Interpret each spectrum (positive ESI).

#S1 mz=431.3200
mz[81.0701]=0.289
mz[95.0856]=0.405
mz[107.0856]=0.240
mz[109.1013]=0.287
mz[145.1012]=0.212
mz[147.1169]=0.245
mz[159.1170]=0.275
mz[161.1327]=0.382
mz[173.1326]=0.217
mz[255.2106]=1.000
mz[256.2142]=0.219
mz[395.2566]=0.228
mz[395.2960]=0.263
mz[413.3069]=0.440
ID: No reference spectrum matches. Formula: undetermined. Small ions: 173.1326 C13H17+, 161.1327 C12H17+, 159.1170 C12H15+, 147.1169 C11H15+, 145.1012 C11H13+, 109.1013 C8H13+, 107.0856 C8H11+, 95.0856 C7H11+, 81.0701 C6H9+. Elutes at 4.2 min.

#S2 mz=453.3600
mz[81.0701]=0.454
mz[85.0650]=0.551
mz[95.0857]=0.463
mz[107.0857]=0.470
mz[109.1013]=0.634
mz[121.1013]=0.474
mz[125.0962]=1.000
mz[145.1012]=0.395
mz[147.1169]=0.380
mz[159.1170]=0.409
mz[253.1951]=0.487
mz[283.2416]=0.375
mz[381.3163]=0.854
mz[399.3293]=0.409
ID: [M+H]+ of C27H48O5; a weak lead is 5beta-Bufol, CC(CCCC(C)(O)CO)C1CCC2C3C(O)CC4CC(O)CCC4(C)C3CC(O)C12C or something close to it. Estimated probability 0.56. Elutes at 4.2 min.
Fragment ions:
- 81.0701: C6H9+
- 85.0650: C5H9O+
- 95.0857: C7H11+
- 107.0857: C8H11+
- 109.1013: C8H13+
- 125.0962: C8H13O+
- 145.1012: C11H13+
- 147.1169: C11H15+
- 159.1170: C12H15+
- 381.3163: C27H41O+

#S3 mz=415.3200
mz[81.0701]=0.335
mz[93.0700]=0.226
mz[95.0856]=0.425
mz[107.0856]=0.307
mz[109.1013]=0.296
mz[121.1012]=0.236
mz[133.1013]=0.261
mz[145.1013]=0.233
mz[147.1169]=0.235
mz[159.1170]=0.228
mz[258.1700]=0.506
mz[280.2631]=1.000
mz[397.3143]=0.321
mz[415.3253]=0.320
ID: Ion formula C27H43O3+; adduct and structure open. Estimated probability 0.99. Elutes at 4.2 min.
Fragment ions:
- 81.0701: C6H9+
- 93.0700: C7H9+
- 95.0856: C7H11+
- 107.0856: C8H11+
- 109.1013: C8H13+
- 133.1013: C10H13+
- 145.1013: C11H13+
- 147.1169: C11H15+
- 159.1170: C12H15+
- 415.3253: precursor

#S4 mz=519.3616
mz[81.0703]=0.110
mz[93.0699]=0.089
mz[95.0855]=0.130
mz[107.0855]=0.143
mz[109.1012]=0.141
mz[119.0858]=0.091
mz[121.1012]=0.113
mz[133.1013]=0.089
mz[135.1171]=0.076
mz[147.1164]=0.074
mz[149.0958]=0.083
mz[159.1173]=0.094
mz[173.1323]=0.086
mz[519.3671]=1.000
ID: Best ion formula, uncertain: C29H52NaO6+. A better scan would help confirm this. Estimated probability 0.57. Elutes at 4.2 min.
Fragment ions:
- 81.0703: C6H9+
- 93.0699: C7H9+
- 95.0855: C7H11+
- 107.0855: C8H11+
- 109.1012: C8H13+
- 119.0858: C9H11+
- 133.1013: C10H13+
- 135.1171: C10H15+
- 147.1164: C11H15+
- 149.0958: C10H13O+
- 159.1173: C12H15+
- 173.1323: C13H17+
- 519.3671: precursor

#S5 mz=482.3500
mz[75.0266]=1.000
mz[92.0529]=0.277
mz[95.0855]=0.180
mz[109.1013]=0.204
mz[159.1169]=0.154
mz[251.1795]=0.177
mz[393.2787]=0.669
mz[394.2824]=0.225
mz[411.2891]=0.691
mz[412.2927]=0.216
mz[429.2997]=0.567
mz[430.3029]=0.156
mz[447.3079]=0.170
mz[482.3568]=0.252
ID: Ion C27H48NO6+, likely [M+NH4]+ of C27H44O6; structure open. Likely class: Steroids and steroid derivatives. A better scan would help confirm this. Estimated probability 0.83. Elutes at 4.2 min.
Ranked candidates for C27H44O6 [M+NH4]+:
- CC(CC=CC(CO)C(=O)O)C1CCC2C3C(O)CC4CC(O)CCC4(C)C3CC(O)C12C 19%
- CC(=CCCC(C)C1CCC2C3C(O)CC4CC(O)CC(O)C4(C)C3CC(O)C12C)C(=O)O 3%
- something else 78%
Fragment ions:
- 95.0855: C7H11+
- 109.1013: C8H13+
- 159.1169: C12H15+
- 251.1795: C19H23+
- 393.2787: C27H37O2+
- 411.2891: C27H39O3+
- 429.2997: C27H41O4+
- 447.3079: C27H43O5+

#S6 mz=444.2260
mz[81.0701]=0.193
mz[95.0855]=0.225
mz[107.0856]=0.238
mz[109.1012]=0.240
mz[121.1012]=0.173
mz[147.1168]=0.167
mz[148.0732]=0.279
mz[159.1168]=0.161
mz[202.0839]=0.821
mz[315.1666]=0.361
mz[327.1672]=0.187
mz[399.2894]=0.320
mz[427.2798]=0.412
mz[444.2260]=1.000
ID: Best ion formula, uncertain: C25H31N3NaO3+. A better scan would help confirm this. Estimated probability 0.86. Elutes at 4.3 min.
Fragment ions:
- 81.0701: C6H9+
- 95.0855: C7H11+
- 107.0856: C8H11+
- 109.1012: C8H13+
- 147.1168: C11H15+
- 148.0732: C7H11NNaO+
- 159.1168: C12H15+
- 202.0839: C10H13NNaO2+
- 315.1666: C16H24N2NaO3+
- 327.1672: C17H24N2NaO3+
- 444.2260: precursor

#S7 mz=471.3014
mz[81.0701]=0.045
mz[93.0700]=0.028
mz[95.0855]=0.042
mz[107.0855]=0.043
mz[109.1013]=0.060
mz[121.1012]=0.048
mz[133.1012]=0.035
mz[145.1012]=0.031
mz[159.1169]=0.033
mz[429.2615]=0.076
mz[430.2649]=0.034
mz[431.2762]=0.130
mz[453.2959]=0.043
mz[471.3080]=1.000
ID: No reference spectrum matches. Formula: undetermined. Small ions: 159.1169 C12H15+, 145.1012 C11H13+, 133.1012 C10H13+, 109.1013 C8H13+, 107.0855 C8H11+, 95.0855 C7H11+, 93.0700 C7H9+, 81.0701 C6H9+. Elutes at 4.3 min.

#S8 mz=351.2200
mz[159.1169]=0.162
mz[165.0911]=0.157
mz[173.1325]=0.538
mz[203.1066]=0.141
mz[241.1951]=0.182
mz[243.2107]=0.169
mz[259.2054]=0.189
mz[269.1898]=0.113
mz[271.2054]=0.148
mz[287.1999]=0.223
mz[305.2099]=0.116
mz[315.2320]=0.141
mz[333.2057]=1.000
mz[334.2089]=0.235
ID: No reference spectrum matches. Ranked ion formulas (unconfirmed): C21H27N4O+, score 0.36. Small ions: 173.1325 C13H17+, 159.1169 C12H15+. Elutes at 4.3 min.

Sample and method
Sample origin: Rattus norvegicus
MS platform: Q Exactive
Material: feces
Study: ONR RatStudy
